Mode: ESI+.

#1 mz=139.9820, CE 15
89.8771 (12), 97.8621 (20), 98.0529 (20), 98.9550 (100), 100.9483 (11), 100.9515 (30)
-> Reads as inorganic or metal-containing ion. A better scan would help confirm this. Observed at 13.7 min.

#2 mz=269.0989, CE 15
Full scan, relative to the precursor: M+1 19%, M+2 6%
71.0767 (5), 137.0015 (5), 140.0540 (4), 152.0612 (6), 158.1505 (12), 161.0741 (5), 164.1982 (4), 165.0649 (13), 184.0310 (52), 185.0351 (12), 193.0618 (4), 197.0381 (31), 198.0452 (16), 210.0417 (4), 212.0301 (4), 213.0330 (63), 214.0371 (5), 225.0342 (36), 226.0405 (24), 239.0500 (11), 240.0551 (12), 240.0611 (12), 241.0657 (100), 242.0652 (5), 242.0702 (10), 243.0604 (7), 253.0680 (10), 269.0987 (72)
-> Composition C17H17OS+; not identified further. A better scan would help confirm this. Much of the strong signal is not assigned to this ion. Observed at 13.7 min.

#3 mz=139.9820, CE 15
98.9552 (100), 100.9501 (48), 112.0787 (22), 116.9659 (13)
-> Reads as inorganic or metal-containing ion. A better scan would help confirm this. Observed at 13.7 min.

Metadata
MS platform: Waters SYNAPT G2-S
